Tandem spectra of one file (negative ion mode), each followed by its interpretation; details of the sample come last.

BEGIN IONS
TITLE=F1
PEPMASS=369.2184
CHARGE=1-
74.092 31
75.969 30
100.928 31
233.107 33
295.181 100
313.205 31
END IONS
Best ion formula, uncertain: C22H29N2O3-. This scan alone may not settle the call. Estimated probability 0.69. Eluted at 307 s. Energy setting: 21.5.
Peak assignments: 313.205 C20H27NO2-• | 295.181 C19H23N2O- (loss of C3H6O2)

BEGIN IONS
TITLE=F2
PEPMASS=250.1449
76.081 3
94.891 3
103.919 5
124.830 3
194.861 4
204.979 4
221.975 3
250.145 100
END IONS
Reads as inorganic or metal-containing ion. This scan alone may not settle the call. Estimated probability 0.78. Eluted at 312 s. Energy setting: 21.5.

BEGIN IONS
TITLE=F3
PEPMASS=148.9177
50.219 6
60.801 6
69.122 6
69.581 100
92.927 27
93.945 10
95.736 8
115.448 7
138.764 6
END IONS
Reads as inorganic or metal-containing ion. This scan alone may not settle the call. Estimated probability 0.78. Eluted at 312 s. Energy setting: 21.5.

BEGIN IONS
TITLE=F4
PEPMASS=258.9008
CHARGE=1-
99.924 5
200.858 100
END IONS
Reads as inorganic or metal-containing ion. This scan alone may not settle the call. Estimated probability 0.78. Eluted at 307 s. Energy setting: 21.5.

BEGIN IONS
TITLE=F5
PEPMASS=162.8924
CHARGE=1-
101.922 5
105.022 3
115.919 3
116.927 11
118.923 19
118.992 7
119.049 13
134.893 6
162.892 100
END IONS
Reads as inorganic or metal-containing ion. This scan alone may not settle the call. Estimated probability 0.78. The spectrum may be mixed. Eluted at 306 s. Energy setting: 21.5.

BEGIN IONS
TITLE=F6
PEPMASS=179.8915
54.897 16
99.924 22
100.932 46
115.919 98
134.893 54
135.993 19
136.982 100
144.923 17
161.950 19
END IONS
Reads as inorganic or metal-containing ion. Estimated probability 0.80. Eluted at 308 s. Energy setting: 21.5.

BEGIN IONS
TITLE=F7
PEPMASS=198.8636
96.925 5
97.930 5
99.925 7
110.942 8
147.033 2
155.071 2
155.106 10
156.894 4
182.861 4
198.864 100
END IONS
Reads as inorganic or metal-containing ion. Estimated probability 0.80. The spectrum may be mixed. Eluted at 309 s. Energy setting: 21.5.

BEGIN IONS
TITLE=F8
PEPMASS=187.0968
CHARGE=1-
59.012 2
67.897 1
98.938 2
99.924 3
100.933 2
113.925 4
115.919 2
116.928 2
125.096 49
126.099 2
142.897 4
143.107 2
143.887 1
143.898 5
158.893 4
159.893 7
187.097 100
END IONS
Reads as inorganic or metal-containing ion. This scan alone may not settle the call. Estimated probability 0.78. Eluted at 307 s. Energy setting: 21.5.

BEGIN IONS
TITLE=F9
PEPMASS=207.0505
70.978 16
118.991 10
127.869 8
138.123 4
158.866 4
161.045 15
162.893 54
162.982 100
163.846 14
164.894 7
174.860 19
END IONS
Reads as inorganic or metal-containing ion. Estimated probability 0.80. The spectrum may be mixed. Eluted at 306 s. Energy setting: 21.5.

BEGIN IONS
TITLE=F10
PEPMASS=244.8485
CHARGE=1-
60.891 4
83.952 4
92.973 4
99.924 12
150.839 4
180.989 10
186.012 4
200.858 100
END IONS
Reads as inorganic or metal-containing ion. This scan alone may not settle the call. Estimated probability 0.78. Eluted at 306 s. Energy setting: 21.5.

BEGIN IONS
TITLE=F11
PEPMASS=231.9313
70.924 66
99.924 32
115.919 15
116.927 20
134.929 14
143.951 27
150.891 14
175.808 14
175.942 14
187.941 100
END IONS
Reads as inorganic or metal-containing ion. Estimated probability 0.80. The spectrum may be mixed. Eluted at 309 s. Energy setting: 21.5.

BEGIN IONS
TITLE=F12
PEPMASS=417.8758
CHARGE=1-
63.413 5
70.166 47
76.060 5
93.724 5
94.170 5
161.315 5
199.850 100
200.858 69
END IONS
Reads as inorganic or metal-containing ion. This scan alone may not settle the call. Estimated probability 0.78. Eluted at 313 s. Energy setting: 21.5.

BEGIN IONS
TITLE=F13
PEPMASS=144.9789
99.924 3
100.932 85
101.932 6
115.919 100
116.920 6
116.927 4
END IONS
Reads as inorganic or metal-containing ion. Estimated probability 0.80. The spectrum may be mixed. Eluted at 311 s. Energy setting: 21.5.

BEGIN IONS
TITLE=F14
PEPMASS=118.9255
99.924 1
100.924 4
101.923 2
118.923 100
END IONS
Reads as inorganic or metal-containing ion. Estimated probability 0.80. Eluted at 310 s. Energy setting: 21.5.

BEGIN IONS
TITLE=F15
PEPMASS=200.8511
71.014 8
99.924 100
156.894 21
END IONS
Reads as inorganic or metal-containing ion. This scan alone may not settle the call. Estimated probability 0.78. The spectrum may be mixed. Eluted at 310 s. Energy setting: 21.5.

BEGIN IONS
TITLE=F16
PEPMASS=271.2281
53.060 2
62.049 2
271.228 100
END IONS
Best ion formula, uncertain: C16H31O3-. This scan alone may not settle the call. Eluted at 309 s. Energy setting: 21.5.

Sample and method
Species: Solanum lycopersicum
Acquired on: Thermo Q Exactive Plus Orbitrap
Study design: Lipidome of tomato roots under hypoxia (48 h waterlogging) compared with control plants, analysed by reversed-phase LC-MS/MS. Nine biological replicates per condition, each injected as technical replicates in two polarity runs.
Method: C30 reversed phase, negative mode
Material: roots
Strain: Moneymaker
Extract: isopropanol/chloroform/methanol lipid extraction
Treatment: hypoxia (48 h waterlogging)
Title: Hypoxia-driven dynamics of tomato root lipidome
